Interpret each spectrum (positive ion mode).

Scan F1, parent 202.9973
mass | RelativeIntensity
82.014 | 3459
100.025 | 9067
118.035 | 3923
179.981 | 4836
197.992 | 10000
Reads as magnesium adduct ion (MgC4H7N2O4S+). It comes off at 1.1 min.

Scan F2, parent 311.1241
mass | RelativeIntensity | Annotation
74.097 | 1465 | C4H12N+
86.097 | 5789 | C5H12N+
122.071 | 2010 | 
123.079 | 1192 | 
204.102 | 1014 | C12H14NO2+
219.204 | 2358 | 
221.092 | 890 | C11H13N2O3+
223.108 | 923 | C11H15N2O3+
247.106 | 940 | 
248.092 | 1182 | C13H14NO4+
249.125 | 969 | 
265.118 | 1363 | 
275.102 | 1931 | 
275.138 | 913 | 
293.113 | 6015 | C14H17N2O5+
293.156 | 2129 | 
303.321 | 927 | 
311.123 | 10000 | C14H19N2O6+ (precursor)
Tentative composition C14H19N2O6+. It comes off at 1.1 min.

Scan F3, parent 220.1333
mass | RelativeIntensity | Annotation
60.045 | 178 | C2H6NO+
64.016 | 243 | 
74.061 | 144 | C3H8NO+
84.045 | 338 | C4H6NO+
110.060 | 266 | C6H8NO+
111.044 | 246 | C6H7O2+
126.055 | 228 | C6H8NO2+
127.075 | 144 | C7H11O2+
128.071 | 988 | C6H10NO2+
146.081 | 370 | 
147.104 | 144 | 
160.097 | 140 | 
170.081 | 576 | 
174.127 | 177 | 
188.091 | 353 | 
189.064 | 166 | 
202.122 | 251 | C13H16NO+
220.132 | 10000 | C13H18NO2+ (precursor)
Ion C13H18NO2+, likely [M+H]+ of C13H17NO2; structure open. It comes off at 1.1 min.

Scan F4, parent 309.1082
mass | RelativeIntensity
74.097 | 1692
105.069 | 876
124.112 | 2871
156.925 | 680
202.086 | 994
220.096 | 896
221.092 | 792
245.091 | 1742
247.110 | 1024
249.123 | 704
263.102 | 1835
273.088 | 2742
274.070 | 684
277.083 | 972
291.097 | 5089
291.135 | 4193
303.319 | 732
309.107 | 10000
Ion formula C14H17N2O6+; adduct and structure open. A better scan would help confirm this. It comes off at 1.1 min.

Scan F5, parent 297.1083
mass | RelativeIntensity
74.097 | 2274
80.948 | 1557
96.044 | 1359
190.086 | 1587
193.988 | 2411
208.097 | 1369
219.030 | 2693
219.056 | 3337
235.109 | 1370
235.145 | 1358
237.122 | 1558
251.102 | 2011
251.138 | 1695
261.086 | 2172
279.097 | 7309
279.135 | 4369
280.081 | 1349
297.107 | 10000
Tentative composition C13H17N2O6+. It comes off at 1.1 min.

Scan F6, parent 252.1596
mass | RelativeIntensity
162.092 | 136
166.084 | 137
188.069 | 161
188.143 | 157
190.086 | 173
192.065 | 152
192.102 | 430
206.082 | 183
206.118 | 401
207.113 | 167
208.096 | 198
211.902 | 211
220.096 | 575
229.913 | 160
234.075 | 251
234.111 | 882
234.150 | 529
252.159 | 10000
Tentative composition C14H22NO3+. It comes off at 1.1 min.

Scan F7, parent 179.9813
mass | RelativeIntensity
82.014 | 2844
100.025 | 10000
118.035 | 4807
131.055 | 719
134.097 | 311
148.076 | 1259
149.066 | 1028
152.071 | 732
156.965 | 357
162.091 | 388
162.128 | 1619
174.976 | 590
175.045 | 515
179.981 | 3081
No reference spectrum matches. No formula scored well. Mass differences fit SO3 to 100.025. It comes off at 1.1 min.

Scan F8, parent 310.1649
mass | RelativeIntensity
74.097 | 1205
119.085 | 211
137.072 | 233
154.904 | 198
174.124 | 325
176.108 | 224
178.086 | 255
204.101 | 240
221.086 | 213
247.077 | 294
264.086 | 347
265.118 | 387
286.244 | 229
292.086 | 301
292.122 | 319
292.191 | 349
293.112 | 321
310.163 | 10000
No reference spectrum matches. No formula scored well. Low-mass fragments fit 174.124 C7H16N3O2+, 74.097 C4H12N+. It comes off at 1.1 min.

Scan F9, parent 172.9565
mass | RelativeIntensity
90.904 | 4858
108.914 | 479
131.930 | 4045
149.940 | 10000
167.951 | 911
Reads as inorganic or metal-containing ion. It comes off at 1.1 min.

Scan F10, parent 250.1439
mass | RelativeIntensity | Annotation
60.045 | 163 | C2H6NO+
98.060 | 158 | C5H8NO+
118.050 | 171 | C4H8NO3+
126.055 | 220 | C6H8NO2+
138.055 | 409 | C7H8NO2+
140.071 | 195 | C7H10NO2+
150.055 | 151 | C8H8NO2+
176.107 | 196 | C11H14NO+
190.085 | 150 | 
190.122 | 262 | C12H16NO+
204.102 | 363 | C12H14NO2+
204.138 | 137 | C13H18NO+
206.118 | 179 | C12H16NO2+
222.819 | 212 | 
232.095 | 556 | 
232.134 | 483 | C14H18NO2+
244.948 | 170 | 
250.143 | 10000 | C14H20NO3+ (precursor)
Ion formula C14H20NO3+; adduct and structure open. It comes off at 1.1 min.

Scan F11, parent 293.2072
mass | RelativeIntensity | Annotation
57.070 | 1222 | C4H9+
74.097 | 10000 | C4H12N+
80.948 | 624 | 
95.049 | 320 | 
105.070 | 402 | C8H9+
128.071 | 778 | C6H10NO2+
135.081 | 306 | 
164.921 | 383 | 
170.081 | 2255 | 
188.092 | 861 | 
190.988 | 739 | 
247.106 | 513 | 
247.145 | 818 | 
249.123 | 439 | 
264.871 | 532 | 
275.102 | 865 | 
275.142 | 853 | 
276.086 | 334 | 
Tentative composition C13H29N2O5+. This ion alone may not settle the call. It comes off at 1.1 min.

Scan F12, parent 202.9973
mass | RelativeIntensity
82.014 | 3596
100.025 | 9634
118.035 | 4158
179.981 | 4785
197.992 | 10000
Reads as magnesium adduct ion (MgC4H7N2O4S+). It comes off at 1.1 min.

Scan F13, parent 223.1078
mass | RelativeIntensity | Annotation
79.055 | 266 | C6H7+
83.049 | 278 | C5H7O+
84.044 | 279 | C4H6NO+
136.077 | 263 | C8H10NO+
151.087 | 482 | C8H11N2O+
163.086 | 345 | C9H11N2O+
164.920 | 786 | 
177.103 | 1885 | C10H13N2O+
179.081 | 580 | C9H11N2O2+
181.978 | 323 | 
199.926 | 361 | 
199.988 | 674 | 
200.923 | 392 | 
205.062 | 447 | 
205.097 | 4646 | C11H13N2O2+
205.133 | 623 | 
209.011 | 294 | 
223.107 | 10000 | C11H15N2O3+ (precursor)
Tentative composition C11H15N2O3+. It comes off at 1.2 min.

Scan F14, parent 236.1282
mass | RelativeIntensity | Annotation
96.045 | 278 | C5H6NO+
113.964 | 169 | 
115.964 | 182 | 
146.096 | 174 | C10H12N+
164.107 | 177 | C10H14NO+
174.092 | 261 | C11H12NO+
174.128 | 209 | C12H16N+
190.087 | 300 | C11H12NO2+
190.122 | 378 | 
192.101 | 232 | 
200.106 | 175 | 
204.102 | 233 | C12H14NO2+
212.950 | 197 | 
218.081 | 348 | 
218.117 | 1090 | C13H16NO2+
218.154 | 320 | 
230.947 | 243 | 
236.128 | 10000 | C13H18NO3+ (precursor)
Tentative composition C13H18NO3+. It comes off at 1.2 min.
Chance of each structure for C13H17NO3 [M+H]+: Virosine B, O=C1C=C2CC3C(O)CC2(O1)C1CCCCN31 (17%); O=C1C=C2C(O)CC3CC2(O1)C1CCCCN31 (3%); not listed (80%)

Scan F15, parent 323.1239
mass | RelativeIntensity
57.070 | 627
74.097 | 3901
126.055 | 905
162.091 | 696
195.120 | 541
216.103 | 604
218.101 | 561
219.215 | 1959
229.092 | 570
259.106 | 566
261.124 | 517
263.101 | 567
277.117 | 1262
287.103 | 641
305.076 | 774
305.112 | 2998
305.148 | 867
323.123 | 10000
Ion formula C15H19N2O6+; adduct and structure open. A better scan would help confirm this. It comes off at 1.2 min.

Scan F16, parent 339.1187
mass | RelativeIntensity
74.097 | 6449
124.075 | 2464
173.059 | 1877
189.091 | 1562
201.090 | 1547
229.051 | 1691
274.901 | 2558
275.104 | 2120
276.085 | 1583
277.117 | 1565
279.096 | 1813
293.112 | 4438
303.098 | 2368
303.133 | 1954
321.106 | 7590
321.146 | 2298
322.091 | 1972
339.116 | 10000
Tentative composition C15H19N2O7+. A better scan would help confirm this. It comes off at 1.2 min.

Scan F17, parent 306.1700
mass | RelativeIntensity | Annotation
74.097 | 463 | C4H12N+
96.081 | 455 | C6H10N+
98.061 | 163 | C5H8NO+
99.044 | 148 | C5H7O2+
110.060 | 174 | C6H8NO+
130.013 | 156 | C4H4NO4+
130.086 | 175 | C6H12NO2+
155.039 | 149 | 
206.118 | 204 | C12H16NO2+
247.071 | 238 | 
260.089 | 151 | 
261.086 | 172 | 
274.144 | 600 | C16H20NO3+
288.090 | 188 | 
288.126 | 323 | 
288.161 | 355 | C17H22NO3+
289.118 | 226 | 
306.170 | 10000 | C17H24NO4+ (precursor)
Ion formula C17H24NO4+; adduct and structure open. A better scan would help confirm this. It comes off at 1.2 min.

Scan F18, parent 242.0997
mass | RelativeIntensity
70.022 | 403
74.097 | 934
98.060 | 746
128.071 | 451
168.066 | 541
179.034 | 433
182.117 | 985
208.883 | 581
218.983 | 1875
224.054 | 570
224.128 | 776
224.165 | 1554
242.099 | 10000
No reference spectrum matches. No formula scored well. Low-mass fragments fit 128.071 C6H10NO2+, 98.060 C5H8NO+, 74.097 C4H12N+. It comes off at 1.2 min.

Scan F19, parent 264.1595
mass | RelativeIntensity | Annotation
84.045 | 373 | C4H6NO+
110.060 | 215 | C6H8NO+
126.055 | 409 | C6H8NO2+
128.071 | 332 | C6H10NO2+
140.070 | 207 | C7H10NO2+
144.066 | 1639 | C6H10NO3+
160.112 | 503 | C11H14N+
162.091 | 204 | C10H12NO+
196.097 | 848 | C10H14NO3+
202.122 | 259 | 
204.101 | 224 | 
218.117 | 561 | C13H16NO2+
219.913 | 572 | 
220.133 | 223 | C13H18NO2+
222.112 | 671 | C12H16NO3+
246.113 | 677 | 
246.146 | 270 | 
264.159 | 10000 | C15H22NO3+ (precursor)
Tentative composition C15H22NO3+. It comes off at 1.2 min.

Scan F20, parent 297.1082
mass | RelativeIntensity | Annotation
74.097 | 2423 | C4H12N+
100.076 | 1359 | C5H10NO+
110.060 | 1793 | C6H8NO+
162.091 | 1462 | C10H12NO+
206.081 | 1356 | C11H12NO3+
207.113 | 2166 | C11H15N2O2+
209.093 | 1590 | C10H13N2O3+
233.092 | 2708 | C12H13N2O3+
234.075 | 1325 | 
235.108 | 2747 | C12H15N2O3+
251.102 | 2848 | 
261.086 | 2981 | 
261.122 | 2150 | 
279.098 | 8845 | C13H15N2O5+
279.134 | 4857 | 
279.171 | 1509 | 
283.031 | 2158 | 
297.107 | 10000 | C13H17N2O6+ (precursor)
Ion C13H17N2O6+, likely [M+H]+ of C13H16N2O6; structure open. It comes off at 1.2 min.
Chance of each structure for C13H16N2O6 [M+H]+: O=C(O)CCCN=CC=C1C=C(C(=O)O)NC(C(=O)O)C1 (13%); O=C(O)CCC(N=CC=C1C=C(C(=O)O)NCC1)C(=O)O (4%); Cc1ncc(CO)c(C=NC(CCC(=O)O)C(=O)O)c1O (4%); not listed (79%)

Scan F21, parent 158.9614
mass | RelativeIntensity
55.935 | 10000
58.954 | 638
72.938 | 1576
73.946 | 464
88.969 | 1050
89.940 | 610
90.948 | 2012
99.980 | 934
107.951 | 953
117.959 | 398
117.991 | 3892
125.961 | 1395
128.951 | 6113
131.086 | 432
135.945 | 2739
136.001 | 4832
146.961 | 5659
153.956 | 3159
Reads as inorganic or metal-containing ion. It comes off at 1.2 min.

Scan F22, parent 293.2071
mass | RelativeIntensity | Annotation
57.071 | 1116 | C4H9+
74.097 | 10000 | C4H12N+
84.045 | 301 | 
126.055 | 335 | 
159.080 | 384 | 
160.133 | 301 | 
170.081 | 753 | 
188.092 | 513 | 
204.102 | 312 | 
231.114 | 338 | 
247.108 | 593 | 
249.123 | 370 | 
257.092 | 321 | 
275.103 | 1007 | 
275.140 | 713 | 
Tentative composition C13H29N2O5+. This ion alone may not settle the call. It comes off at 1.2 min.

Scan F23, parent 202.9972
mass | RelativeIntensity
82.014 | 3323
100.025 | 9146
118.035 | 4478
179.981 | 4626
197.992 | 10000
Reads as magnesium adduct ion (MgC4H7N2O4S+). It comes off at 1.2 min.

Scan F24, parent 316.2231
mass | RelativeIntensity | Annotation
57.070 | 936 | C4H9+
74.097 | 10000 | C4H12N+
90.055 | 1252 | C3H8NO2+
96.081 | 1109 | C6H10N+
98.060 | 1094 | C5H8NO+
114.092 | 3142 | C6H12NO+
128.070 | 576 | C6H10NO2+
168.102 | 663 | C9H14NO2+
186.112 | 2671 | C9H16NO3+
203.139 | 2164 | C9H19N2O3+
219.789 | 2078 | 
226.107 | 2218 | 
227.175 | 1010 | 
243.133 | 1365 | 
288.192 | 591 | C13H26N3O4+
299.197 | 1497 | C15H27N2O4+
303.333 | 687 | 
316.223 | 1907 | C15H30N3O4+ (precursor)
Ion C15H30N3O4+, likely [M+H]+ of C15H29N3O4; structure open. A better scan would help confirm this. It comes off at 1.2 min.

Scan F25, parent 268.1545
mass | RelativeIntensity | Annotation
57.071 | 365 | C4H9+
74.097 | 3877 | C4H12N+
117.991 | 368 | 
118.991 | 240 | 
136.001 | 360 | 
176.071 | 216 | 
176.106 | 220 | C11H14NO+
180.066 | 234 | C9H10NO3+
194.117 | 645 | C11H16NO2+
204.101 | 326 | 
208.133 | 297 | C12H18NO2+
220.884 | 270 | 
222.075 | 286 | 
222.149 | 245 | C13H20NO2+
250.073 | 284 | 
250.108 | 931 | 
250.143 | 426 | 
268.154 | 10000 | C14H22NO4+ (precursor)
Ion formula C14H22NO4+; adduct and structure open. A better scan would help confirm this. It comes off at 1.3 min.

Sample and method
Source given for the study: environmental samples
Acquired on: Q Exactive
Preparation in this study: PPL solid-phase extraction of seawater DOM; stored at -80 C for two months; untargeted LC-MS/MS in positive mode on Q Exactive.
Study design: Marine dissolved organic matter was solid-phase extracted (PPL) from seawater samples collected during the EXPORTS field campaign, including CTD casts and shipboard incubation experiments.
Method: LC-MS/MS positive mode, Q Exactive
Material: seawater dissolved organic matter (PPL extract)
Setting: shipboard incubation experiment
Data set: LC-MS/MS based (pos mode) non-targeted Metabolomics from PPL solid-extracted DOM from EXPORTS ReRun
Tags: dom, EXPORTS, Marine Metabolomics
